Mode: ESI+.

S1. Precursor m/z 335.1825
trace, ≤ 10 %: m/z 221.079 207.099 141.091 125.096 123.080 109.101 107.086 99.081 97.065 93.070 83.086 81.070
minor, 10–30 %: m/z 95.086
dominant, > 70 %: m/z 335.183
Likely formula C17H28O5 ([M+Na]+, ion C17H28NaO5+). This scan alone may not settle the call. Eluted at 3.2 min.
Annotated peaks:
  335.183 precursor
  221.079 C10H14NaO4+ loss of C7H14O
  207.099 C10H16NaO3+ loss of C7H12O2
  141.091 C8H13O2+ loss of C9H15NaO3
  125.096 C8H13O+
  123.080 C8H11O+
  109.101 C8H13+
  107.086 C8H11+
  99.081 C6H11O+
  97.065 C6H9O+
  95.086 C7H11+
  93.070 C7H9+
  83.086 C6H11+
  81.070 C6H9+

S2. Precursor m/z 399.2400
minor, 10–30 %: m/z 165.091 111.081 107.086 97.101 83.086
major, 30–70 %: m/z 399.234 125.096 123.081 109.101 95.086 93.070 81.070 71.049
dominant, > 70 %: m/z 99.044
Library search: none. Formula candidates: C21H35O7+ (score 0.20, explains 100%). Small ions: 109.101 C8H13+, 107.086 C8H11+, 97.101 C7H13+, 95.086 C7H11+, 93.070 C7H9+, 83.086 C6H11+, 81.070 C6H9+. Eluted at 3.2 min.

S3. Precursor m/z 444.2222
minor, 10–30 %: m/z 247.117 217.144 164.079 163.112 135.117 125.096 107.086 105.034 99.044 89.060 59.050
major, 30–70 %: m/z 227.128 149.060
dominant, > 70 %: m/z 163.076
Likely formula C21H30O9 ([M+NH4]+, ion C21H34NO9+). This scan alone may not settle the call. Eluted at 3.3 min.
Annotated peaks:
  247.117 C11H19O6+ loss of C10H15NO3
  227.128 C12H19O4+
  217.144 C11H21O4+
  163.112 C11H15O+
  163.076 C10H11O2+
  149.060 C9H9O2+
  135.117 C10H15+
  125.096 C8H13O+
  107.086 C8H11+
  105.034 C7H5O+
  99.044 C5H7O2+
  89.060 C4H9O2+
  59.050 C3H7O+

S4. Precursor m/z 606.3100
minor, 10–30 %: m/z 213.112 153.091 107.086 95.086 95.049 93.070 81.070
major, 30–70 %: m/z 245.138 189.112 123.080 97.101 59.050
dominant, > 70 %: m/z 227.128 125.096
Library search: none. Formula candidates: C28H48NO13+ (score 0.26, explains 100%). Small ions: 107.086 C8H11+, 97.101 C7H13+, 95.086 C7H11+, 93.070 C7H9+, 81.070 C6H9+, 59.050 C3H7O+. Eluted at 3.2 min.

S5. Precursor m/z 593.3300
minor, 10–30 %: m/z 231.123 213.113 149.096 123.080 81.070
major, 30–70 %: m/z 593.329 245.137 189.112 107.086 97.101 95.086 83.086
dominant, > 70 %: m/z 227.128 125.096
Likely formula C16H24O5 ([2M+H]+, ion C32H49O10+). This ion alone may not settle the call. Eluted at 3.3 min.
Annotated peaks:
  593.329 precursor
  245.137 C12H21O5+
  231.123 C11H19O5+
  227.128 C12H19O4+
  213.113 C11H17O4+
  189.112 C9H17O4+
  149.096 C10H13O+
  125.096 C8H13O+
  123.080 C8H11O+
  107.086 C8H11+
  97.101 C7H13+
  95.086 C7H11+
  83.086 C6H11+
  81.070 C6H9+

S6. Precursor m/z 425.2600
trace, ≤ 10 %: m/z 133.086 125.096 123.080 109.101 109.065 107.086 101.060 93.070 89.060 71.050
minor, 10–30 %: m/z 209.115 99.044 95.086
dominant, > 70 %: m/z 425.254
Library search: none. No confident formula. Small ions: 109.101 C8H13+, 107.086 C8H11+, 95.086 C7H11+, 93.070 C7H9+, 89.060 C4H9O2+, 71.050 C4H7O+. Often a marker: 89.060 (polyethylene glycol unit); isomers are possible. Eluted at 3.2 min.

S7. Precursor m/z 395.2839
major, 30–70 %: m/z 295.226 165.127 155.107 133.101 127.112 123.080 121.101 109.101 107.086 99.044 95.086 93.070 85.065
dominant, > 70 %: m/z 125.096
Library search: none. No confident formula. Small ions: 133.101 C10H13+, 121.101 C9H13+, 109.101 C8H13+, 107.086 C8H11+, 95.086 C7H11+, 93.070 C7H9+. Eluted at 3.2 min.

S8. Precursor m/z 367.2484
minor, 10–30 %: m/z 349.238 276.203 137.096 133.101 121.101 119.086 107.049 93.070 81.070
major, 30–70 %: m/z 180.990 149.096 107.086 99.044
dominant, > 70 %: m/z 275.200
Tentatively the lipid MG 18:4;O (C21H34O5, [M+H]+). Eluted at 3.3 min.
Annotated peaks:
  349.238 C21H33O4+ loss of H2O
  275.200 C18H27O2+ loss of C3H8O3
  149.096 C10H13O+
  137.096 C9H13O+
  133.101 C10H13+
  121.101 C9H13+
  119.086 C9H11+
  107.086 C8H11+
  107.049 C7H7O+
  99.044 C5H7O2+
  93.070 C7H9+
  81.070 C6H9+

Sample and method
Organism or sample type: Homo sapiens
Acquired on: Q Exactive
Method: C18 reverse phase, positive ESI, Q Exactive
Time: day 2
Extract: ethanol-water (9:1)
Material: oral cavity swab
Accession: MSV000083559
